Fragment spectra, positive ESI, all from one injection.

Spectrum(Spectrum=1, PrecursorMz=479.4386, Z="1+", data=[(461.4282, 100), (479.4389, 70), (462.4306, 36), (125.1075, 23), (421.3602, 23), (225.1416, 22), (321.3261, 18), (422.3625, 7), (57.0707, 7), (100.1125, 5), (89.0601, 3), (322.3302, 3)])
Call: Losses from the precursor: H2O to 461.4282. By mass alone: 125.1075 C7H13N2+. Eluted at 29.0 min.

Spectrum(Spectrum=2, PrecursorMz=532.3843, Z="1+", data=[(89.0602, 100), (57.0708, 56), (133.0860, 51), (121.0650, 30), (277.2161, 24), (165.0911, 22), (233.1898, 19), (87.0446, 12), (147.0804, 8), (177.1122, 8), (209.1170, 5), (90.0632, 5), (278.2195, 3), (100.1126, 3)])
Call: Likely CC(C)(C)CC(C)(C)c1ccc(OCCOCCOCCOCCOCCOCCOCCO)cc1 (C28H50O8, [M+NH4]+). Likely class: Benzene and substituted derivatives. Eluted at 29.0 min.
Peak formulas, by exact mass: 57.0708 C4H9+ | 87.0446 C4H7O2+ | 121.0650 C8H9O+ | 147.0804 C10H11O+ | 165.0911 C10H13O2+ | 209.1170 C12H17O3+ | 233.1898 C16H25O+ | 277.2161 C18H29O2+
Candidates for C28H50O8 [M+NH4]+, with the chance of each: 0.78 CC(C)(C)CC(C)(C)c1ccc(OCCOCCOCCOCCOCCOCCOCCO)cc1 | 0.22 none of these

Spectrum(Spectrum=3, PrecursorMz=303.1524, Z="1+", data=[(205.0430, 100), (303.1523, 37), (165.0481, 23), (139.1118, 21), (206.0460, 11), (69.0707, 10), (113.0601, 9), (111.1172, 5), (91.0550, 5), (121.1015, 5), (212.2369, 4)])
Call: Ion formula probably C17H23N2OS+. Eluted at 29.0 min.
Peak formulas, by exact mass: 69.0707 C5H9+ | 91.0550 C7H7+ | 111.1172 C8H15+ | 121.1015 C9H13+ | 139.1118 C9H15O+ | 165.0481 C8H9N2S+ | 205.0430 C10H9N2OS+ (loss of C7H14) | 303.1523 C17H23N2OS+ (precursor)

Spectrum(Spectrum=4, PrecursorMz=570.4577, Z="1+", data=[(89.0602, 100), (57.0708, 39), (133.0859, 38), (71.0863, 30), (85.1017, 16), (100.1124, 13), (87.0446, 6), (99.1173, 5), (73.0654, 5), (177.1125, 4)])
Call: [M+NH4]+ of C29H60O9; a weak lead is CCCCCCCCCCCCCOCCOCCOCCOCCOCCOCCOCCOCCO or something close to it. Likely class: Organooxygen compounds. Eluted at 29.1 min.
Peak formulas, by exact mass: 57.0708 C4H9+ | 71.0863 C5H11+ | 73.0654 C4H9O+ | 85.1017 C6H13+ | 87.0446 C4H7O2+ | 89.0602 C4H9O2+ | 99.1173 C7H15+ | 133.0859 C6H13O3+ | 177.1125 C8H17O4+
Candidates for C29H60O9 [M+NH4]+, with the chance of each: 0.44 CCCCCCCCCCCCCOCCOCCOCCOCCOCCOCCOCCOCCO | 0.05 CC(C)CCCCCCCCCCOCCOCCOCCOCCOCCOCCOCCOCCO | 0.04 CCCCCCCCCCCC(C)OCCOCCOCCOCCOCCOCCOCCOCCO | 0.47 none of these

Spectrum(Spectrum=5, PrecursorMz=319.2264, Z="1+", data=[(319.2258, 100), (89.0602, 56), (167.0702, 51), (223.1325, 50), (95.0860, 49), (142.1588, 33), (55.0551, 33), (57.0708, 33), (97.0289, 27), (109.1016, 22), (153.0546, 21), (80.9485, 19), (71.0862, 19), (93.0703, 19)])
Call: Ion C20H31O3+, likely [M+H]+ of C20H30O3; structure open. Eluted at 29.2 min.
Peak formulas, by exact mass: 55.0551 C4H7+ | 57.0708 C4H9+ | 71.0862 C5H11+ | 93.0703 C7H9+ | 95.0860 C7H11+ | 97.0289 C5H5O2+ | 109.1016 C8H13+ | 153.0546 C8H9O3+ | 167.0702 C9H11O3+ | 223.1325 C13H19O3+ (loss of C7H12) | 319.2258 C20H31O3+ (precursor)
Candidates for C20H30O3 [M+H]+, with the chance of each: 0.12 CCCc1c(CC=C(C)CC=CC(C)(C)C)oc(=O)c(C)c1O | 0.88 none of these

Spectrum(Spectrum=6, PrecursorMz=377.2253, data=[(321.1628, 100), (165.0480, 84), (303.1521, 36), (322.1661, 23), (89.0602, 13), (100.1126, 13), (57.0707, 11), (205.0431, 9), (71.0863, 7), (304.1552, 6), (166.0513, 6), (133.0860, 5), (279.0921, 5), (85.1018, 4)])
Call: Ranked ion formulas (unconfirmed): C21H33N2O2S+, score 0.59. If right, neutral C21H32N2O2S, [M+H]+. Assuming C21H33N2O2S+: fragment formulas: 321.1628 C17H25N2O2S+, 303.1521 C17H23N2OS+, 205.0431 C10H9N2OS+, 165.0480 C8H9N2S+, 100.1126 C6H14N+, 85.1018 C6H13+, 71.0863 C5H11+, 57.0707 C4H9+. Losses from the precursor: C4H8 to 321.1628. Eluted at 29.3 min.

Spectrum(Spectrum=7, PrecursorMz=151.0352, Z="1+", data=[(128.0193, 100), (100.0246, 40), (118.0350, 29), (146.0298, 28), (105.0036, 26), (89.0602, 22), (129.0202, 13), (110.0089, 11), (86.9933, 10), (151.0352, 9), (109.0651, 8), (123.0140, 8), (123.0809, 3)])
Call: Likely magnesium adduct ion: MgC5H7N2O2+. Eluted at 29.4 min.

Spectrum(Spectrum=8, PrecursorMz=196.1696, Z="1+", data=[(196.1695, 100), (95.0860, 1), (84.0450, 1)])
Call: Composition C12H22NO+; not identified further. Eluted at 29.5 min.
Peak formulas, by exact mass: 84.0450 C4H6NO+ | 95.0860 C7H11+ | 196.1695 C12H22NO+ (precursor)

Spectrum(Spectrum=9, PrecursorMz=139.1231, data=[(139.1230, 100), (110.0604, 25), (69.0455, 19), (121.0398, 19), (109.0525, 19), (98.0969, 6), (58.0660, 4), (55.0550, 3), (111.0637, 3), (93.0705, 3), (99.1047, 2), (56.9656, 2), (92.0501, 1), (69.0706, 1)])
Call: Ion formula probably C8H15N2+. This spectrum alone may not be enough to confirm it. Eluted at 29.6 min.

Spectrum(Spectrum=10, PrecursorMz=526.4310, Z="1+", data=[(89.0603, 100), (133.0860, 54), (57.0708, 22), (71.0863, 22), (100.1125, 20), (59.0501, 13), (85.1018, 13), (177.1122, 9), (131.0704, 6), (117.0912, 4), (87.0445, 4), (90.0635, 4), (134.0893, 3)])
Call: [M+NH4]+ of C27H56O8; a weak lead is CCCCCCCCCCCCCOCCOCCOCCOCCOCCOCCOCCO or something close to it. Likely class: Organooxygen compounds. Eluted at 29.6 min.
Peak formulas, by exact mass: 57.0708 C4H9+ | 59.0501 C3H7O+ | 71.0863 C5H11+ | 85.1018 C6H13+ | 131.0704 C6H11O3+
Candidates for C27H56O8 [M+NH4]+, with the chance of each: 0.44 CCCCCCCCCCCCCOCCOCCOCCOCCOCCOCCOCCO | 0.04 CC(C)CCCCCCCCCCOCCOCCOCCOCCOCCOCCOCCO | 0.52 none of these

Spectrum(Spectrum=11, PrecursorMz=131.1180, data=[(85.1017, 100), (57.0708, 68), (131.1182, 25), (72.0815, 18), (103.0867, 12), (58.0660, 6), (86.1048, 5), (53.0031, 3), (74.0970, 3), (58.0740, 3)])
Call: Ion formula probably C6H15N2O+. This spectrum alone may not be enough to confirm it. Eluted at 29.6 min.

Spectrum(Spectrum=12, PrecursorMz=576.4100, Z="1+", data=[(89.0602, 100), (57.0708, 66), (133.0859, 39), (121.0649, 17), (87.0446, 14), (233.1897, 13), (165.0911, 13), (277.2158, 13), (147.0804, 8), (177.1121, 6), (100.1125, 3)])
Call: [M+NH4]+ of C30H54O9; best candidate, uncertain: Anapoe-X-114, CC(C)(C)CC(C)(C)c1ccc(OCCOCCOCCOCCOCCOCCOCCOCCO)cc1. Eluted at 29.6 min.
Peak formulas, by exact mass: 57.0708 C4H9+ | 87.0446 C4H7O2+ | 89.0602 C4H9O2+ | 121.0649 C8H9O+ | 133.0859 C6H13O3+ | 147.0804 C10H11O+ | 165.0911 C10H13O2+ | 177.1121 C8H17O4+ | 233.1897 C16H25O+ | 277.2158 C18H29O2+
Candidates for C30H54O9 [M+NH4]+, with the chance of each: 0.52 Anapoe-X-114, CC(C)(C)CC(C)(C)c1ccc(OCCOCCOCCOCCOCCOCCOCCOCCO)cc1 | 0.11 CCCCCCCCc1ccc(OCCOCCOCCOCCOCCOCCOCCOCCO)cc1 | 0.37 none of these

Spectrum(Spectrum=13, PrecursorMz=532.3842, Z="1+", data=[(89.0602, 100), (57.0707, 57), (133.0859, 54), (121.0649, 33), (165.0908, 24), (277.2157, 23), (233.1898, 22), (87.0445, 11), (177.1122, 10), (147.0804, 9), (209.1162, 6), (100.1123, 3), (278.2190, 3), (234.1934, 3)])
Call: Likely CC(C)(C)CC(C)(C)c1ccc(OCCOCCOCCOCCOCCOCCOCCO)cc1 (C28H50O8, [M+NH4]+). Likely class: Benzene and substituted derivatives. Eluted at 29.6 min.
Peak formulas, by exact mass: 57.0707 C4H9+ | 87.0445 C4H7O2+ | 121.0649 C8H9O+ | 147.0804 C10H11O+ | 165.0908 C10H13O2+ | 233.1898 C16H25O+ | 277.2157 C18H29O2+
Candidates for C28H50O8 [M+NH4]+, with the chance of each: 0.78 CC(C)(C)CC(C)(C)c1ccc(OCCOCCOCCOCCOCCOCCOCCO)cc1 | 0.22 none of these

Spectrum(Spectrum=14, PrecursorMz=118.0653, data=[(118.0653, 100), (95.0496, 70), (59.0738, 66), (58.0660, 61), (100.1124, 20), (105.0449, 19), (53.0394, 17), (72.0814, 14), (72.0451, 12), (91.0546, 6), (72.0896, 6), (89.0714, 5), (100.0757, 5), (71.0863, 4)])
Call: Ion formula probably C8H8N+. This spectrum alone may not be enough to confirm it. Eluted at 29.7 min.

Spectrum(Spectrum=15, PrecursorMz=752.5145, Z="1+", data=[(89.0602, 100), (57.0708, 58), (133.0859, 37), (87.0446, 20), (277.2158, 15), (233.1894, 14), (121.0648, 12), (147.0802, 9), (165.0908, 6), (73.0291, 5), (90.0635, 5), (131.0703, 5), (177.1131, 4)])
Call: Likely CC(C)(C)CC(C)(C)c1ccc(OCCOCCOCCOCCOCCOCCOCCOCCOCCOCCOCCOCCO)cc1 (C38H70O13, [M+NH4]+). Likely class: Benzene and substituted derivatives. Eluted at 29.7 min.
Peak formulas, by exact mass: 57.0708 C4H9+ | 73.0291 C3H5O2+ | 87.0446 C4H7O2+ | 89.0602 C4H9O2+ | 121.0648 C8H9O+ | 131.0703 C6H11O3+ | 133.0859 C6H13O3+ | 147.0802 C10H11O+ | 165.0908 C10H13O2+ | 233.1894 C16H25O+ | 277.2158 C18H29O2+
Candidates for C38H70O13 [M+NH4]+, with the chance of each: 0.75 CC(C)(C)CC(C)(C)c1ccc(OCCOCCOCCOCCOCCOCCOCCOCCOCCOCCOCCOCCO)cc1 | 0.04 CCCCCCCCc1ccc(OCCOCCOCCOCCOCCOCCOCCOCCOCCOCCOCCOCCO)cc1 | 0.21 none of these

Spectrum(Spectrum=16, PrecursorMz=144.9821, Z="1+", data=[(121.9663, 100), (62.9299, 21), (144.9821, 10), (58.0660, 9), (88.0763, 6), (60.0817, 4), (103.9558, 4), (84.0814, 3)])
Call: Reads as inorganic or metal-containing ion. This scan alone may not settle the call. Eluted at 29.8 min.

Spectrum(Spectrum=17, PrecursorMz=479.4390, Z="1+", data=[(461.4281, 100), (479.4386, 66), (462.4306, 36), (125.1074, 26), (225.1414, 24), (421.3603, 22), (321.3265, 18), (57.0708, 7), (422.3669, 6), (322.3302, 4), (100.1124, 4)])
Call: Losses from the precursor: H2O to 461.4281. By mass alone: 125.1074 C7H13N2+. Eluted at 29.8 min.

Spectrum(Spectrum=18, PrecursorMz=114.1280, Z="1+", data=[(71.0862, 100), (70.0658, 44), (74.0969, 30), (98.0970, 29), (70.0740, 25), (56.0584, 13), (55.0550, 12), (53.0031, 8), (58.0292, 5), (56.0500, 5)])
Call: Ion formula probably C7H16N+. Eluted at 29.9 min.
Peak formulas, by exact mass: 55.0550 C4H7+ (loss of C3H9N) | 56.0500 C3H6N+ (loss of C4H10) | 70.0658 C4H8N+ (loss of C3H8) | 71.0862 C5H11+ (loss of C2H5N) | 74.0969 C4H12N+ (loss of C3H4) | 98.0970 C6H12N+ (loss of CH4)

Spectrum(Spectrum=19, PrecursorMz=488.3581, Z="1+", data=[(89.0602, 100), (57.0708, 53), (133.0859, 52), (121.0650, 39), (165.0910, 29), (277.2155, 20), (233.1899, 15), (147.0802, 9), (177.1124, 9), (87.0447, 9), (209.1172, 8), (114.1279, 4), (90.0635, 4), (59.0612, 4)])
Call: Likely CC(C)(C)CC(C)(C)c1ccc(OCCOCCOCCOCCOCCOCCO)cc1 (C26H46O7, [M+NH4]+). Likely class: Benzene and substituted derivatives. Eluted at 30.0 min.
Peak formulas, by exact mass: 57.0708 C4H9+ | 87.0447 C4H7O2+ | 121.0650 C8H9O+ | 147.0802 C10H11O+ | 165.0910 C10H13O2+ | 209.1172 C12H17O3+ | 233.1899 C16H25O+
Candidates for C26H46O7 [M+NH4]+, with the chance of each: 0.77 CC(C)(C)CC(C)(C)c1ccc(OCCOCCOCCOCCOCCOCCO)cc1 | 0.23 none of these

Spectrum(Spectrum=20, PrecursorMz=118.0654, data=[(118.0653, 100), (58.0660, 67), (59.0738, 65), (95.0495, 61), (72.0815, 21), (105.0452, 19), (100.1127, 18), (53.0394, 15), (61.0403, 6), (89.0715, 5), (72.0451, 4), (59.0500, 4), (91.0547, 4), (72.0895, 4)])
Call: Composition C8H8N+; not identified further. Eluted at 30.0 min.

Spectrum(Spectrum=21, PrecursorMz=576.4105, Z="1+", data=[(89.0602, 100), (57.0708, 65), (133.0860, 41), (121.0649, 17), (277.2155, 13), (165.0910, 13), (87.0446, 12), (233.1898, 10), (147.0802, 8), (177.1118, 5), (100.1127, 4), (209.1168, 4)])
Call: Likely Anapoe-X-114, CC(C)(C)CC(C)(C)c1ccc(OCCOCCOCCOCCOCCOCCOCCOCCO)cc1 (C30H54O9, [M+NH4]+). Likely class: Benzene and substituted derivatives. Eluted at 30.1 min.
Peak formulas, by exact mass: 57.0708 C4H9+ | 87.0446 C4H7O2+ | 89.0602 C4H9O2+ | 121.0649 C8H9O+ | 133.0860 C6H13O3+ | 147.0802 C10H11O+ | 165.0910 C10H13O2+ | 177.1118 C8H17O4+ | 233.1898 C16H25O+ | 277.2155 C18H29O2+
Candidates for C30H54O9 [M+NH4]+, with the chance of each: 0.72 Anapoe-X-114, CC(C)(C)CC(C)(C)c1ccc(OCCOCCOCCOCCOCCOCCOCCOCCO)cc1 | 0.28 none of these

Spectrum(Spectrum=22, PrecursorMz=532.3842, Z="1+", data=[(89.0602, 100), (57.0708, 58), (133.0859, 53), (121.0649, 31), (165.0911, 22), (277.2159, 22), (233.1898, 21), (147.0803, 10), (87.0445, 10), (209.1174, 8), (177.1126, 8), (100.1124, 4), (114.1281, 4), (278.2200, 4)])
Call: Likely CC(C)(C)CC(C)(C)c1ccc(OCCOCCOCCOCCOCCOCCOCCO)cc1 (C28H50O8, [M+NH4]+). Likely class: Benzene and substituted derivatives. Eluted at 30.1 min.
Peak formulas, by exact mass: 57.0708 C4H9+ | 87.0445 C4H7O2+ | 121.0649 C8H9O+ | 147.0803 C10H11O+ | 165.0911 C10H13O2+ | 209.1174 C12H17O3+ | 233.1898 C16H25O+ | 277.2159 C18H29O2+
Candidates for C28H50O8 [M+NH4]+, with the chance of each: 0.78 CC(C)(C)CC(C)(C)c1ccc(OCCOCCOCCOCCOCCOCCOCCO)cc1 | 0.22 none of these

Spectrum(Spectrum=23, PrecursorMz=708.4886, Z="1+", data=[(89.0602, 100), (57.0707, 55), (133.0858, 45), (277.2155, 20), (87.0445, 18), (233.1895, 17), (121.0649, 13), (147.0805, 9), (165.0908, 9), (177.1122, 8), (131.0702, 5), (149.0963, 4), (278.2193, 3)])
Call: Likely Octoxynol-11, CC(C)(C)CC(C)(C)c1ccc(OCCOCCOCCOCCOCCOCCOCCOCCOCCOCCOCCO)cc1 (C36H66O12, [M+NH4]+). Likely class: Benzene and substituted derivatives. Eluted at 30.2 min.
Peak formulas, by exact mass: 57.0707 C4H9+ | 87.0445 C4H7O2+ | 89.0602 C4H9O2+ | 121.0649 C8H9O+ | 131.0702 C6H11O3+ | 133.0858 C6H13O3+ | 147.0805 C10H11O+ | 165.0908 C10H13O2+ | 177.1122 C8H17O4+ | 233.1895 C16H25O+ | 277.2155 C18H29O2+
Candidates for C36H66O12 [M+NH4]+, with the chance of each: 0.76 Octoxynol-11, CC(C)(C)CC(C)(C)c1ccc(OCCOCCOCCOCCOCCOCCOCCOCCOCCOCCOCCO)cc1 | 0.03 CCCCCCCCc1ccc(OCCOCCOCCOCCOCCOCCOCCOCCOCCOCCOCCO)cc1 | 0.21 none of these

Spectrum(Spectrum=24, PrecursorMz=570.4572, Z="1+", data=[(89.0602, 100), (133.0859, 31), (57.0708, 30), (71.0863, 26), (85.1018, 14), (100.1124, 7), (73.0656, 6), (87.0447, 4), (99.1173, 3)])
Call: [M+NH4]+ of C29H60O9; a weak lead is CCCCCCCCCCCCCOCCOCCOCCOCCOCCOCCOCCOCCO or something close to it. Likely class: Organooxygen compounds. Eluted at 30.2 min.
Peak formulas, by exact mass: 57.0708 C4H9+ | 71.0863 C5H11+ | 73.0656 C4H9O+ | 85.1018 C6H13+ | 87.0447 C4H7O2+ | 89.0602 C4H9O2+ | 133.0859 C6H13O3+
Candidates for C29H60O9 [M+NH4]+, with the chance of each: 0.41 CCCCCCCCCCCCCOCCOCCOCCOCCOCCOCCOCCOCCO | 0.10 CC(C)CCCCCCCCCCOCCOCCOCCOCCOCCOCCOCCOCCO | 0.49 none of these

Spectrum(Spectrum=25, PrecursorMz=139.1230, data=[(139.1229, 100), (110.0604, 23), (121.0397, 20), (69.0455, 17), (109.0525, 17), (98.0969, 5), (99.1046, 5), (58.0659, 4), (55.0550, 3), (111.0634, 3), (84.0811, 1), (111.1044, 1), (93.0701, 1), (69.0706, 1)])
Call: Ion formula probably C8H15N2+. This spectrum alone may not be enough to confirm it. Eluted at 30.2 min.

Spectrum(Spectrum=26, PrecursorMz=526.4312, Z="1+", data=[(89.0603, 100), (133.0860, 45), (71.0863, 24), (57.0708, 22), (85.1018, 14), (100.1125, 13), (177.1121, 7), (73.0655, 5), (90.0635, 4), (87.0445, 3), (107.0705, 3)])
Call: [M+NH4]+ of C27H56O8; a weak lead is CCCCCCCCCCCCCOCCOCCOCCOCCOCCOCCOCCO or something close to it. Likely class: Organooxygen compounds. Eluted at 30.2 min.
Peak formulas, by exact mass: 57.0708 C4H9+ | 71.0863 C5H11+ | 73.0655 C4H9O+ | 85.1018 C6H13+
Candidates for C27H56O8 [M+NH4]+, with the chance of each: 0.40 CCCCCCCCCCCCCOCCOCCOCCOCCOCCOCCOCCO | 0.04 CC(C)CCCCCCCCCCOCCOCCOCCOCCOCCOCCOCCO | 0.56 none of these

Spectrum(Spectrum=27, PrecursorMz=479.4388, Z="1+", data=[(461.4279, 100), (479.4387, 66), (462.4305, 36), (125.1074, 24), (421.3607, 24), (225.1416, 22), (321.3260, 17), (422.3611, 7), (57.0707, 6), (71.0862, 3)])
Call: Losses from the precursor: H2O to 461.4279. By mass alone: 125.1074 C7H13N2+. Eluted at 30.3 min.

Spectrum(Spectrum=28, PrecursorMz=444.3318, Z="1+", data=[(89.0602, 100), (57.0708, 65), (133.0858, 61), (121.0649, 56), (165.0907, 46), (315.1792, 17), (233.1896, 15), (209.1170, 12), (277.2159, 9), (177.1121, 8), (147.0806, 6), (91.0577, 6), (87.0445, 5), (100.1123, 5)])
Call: Likely CC(C)(C)CC(C)(C)c1ccc(OCCOCCOCCOCCOCCO)cc1 (C24H42O6, [M+NH4]+). Likely class: Benzene and substituted derivatives. Eluted at 30.3 min.
Peak formulas, by exact mass: 57.0708 C4H9+ | 87.0445 C4H7O2+ | 121.0649 C8H9O+ | 147.0806 C10H11O+ | 165.0907 C10H13O2+ | 209.1170 C12H17O3+ | 233.1896 C16H25O+
Candidates for C24H42O6 [M+NH4]+, with the chance of each: 0.75 CC(C)(C)CC(C)(C)c1ccc(OCCOCCOCCOCCOCCO)cc1 | 0.25 none of these

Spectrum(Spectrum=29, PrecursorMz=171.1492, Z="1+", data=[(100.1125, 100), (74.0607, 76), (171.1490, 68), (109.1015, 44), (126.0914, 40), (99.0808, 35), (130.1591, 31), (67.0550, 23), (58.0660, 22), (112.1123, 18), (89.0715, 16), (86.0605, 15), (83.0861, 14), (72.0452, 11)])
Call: Ion C9H19N2O+, likely [M+H]+ of C9H18N2O; structure open. Eluted at 30.3 min.
Peak formulas, by exact mass: 58.0660 C3H8N+ | 67.0550 C5H7+ | 72.0452 C3H6NO+ (loss of C6H13N) | 74.0607 C3H8NO+ (loss of C6H11N) | 83.0861 C6H11+ (loss of C3H8N2O) | 86.0605 C4H8NO+ (loss of C5H11N) | 89.0715 C3H9N2O+ (loss of C6H10) | 99.0808 C6H11O+ (loss of C3H8N2) | 100.1125 C6H14N+ (loss of C3H5NO) | 109.1015 C8H13+ (loss of CH6N2O) | 112.1123 C7H14N+ (loss of C2H5NO) | 126.0914 C7H12NO+ (loss of C2H7N) | 171.1490 C9H19N2O+ (precursor)

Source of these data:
Organism listed for the study: Water
Sample: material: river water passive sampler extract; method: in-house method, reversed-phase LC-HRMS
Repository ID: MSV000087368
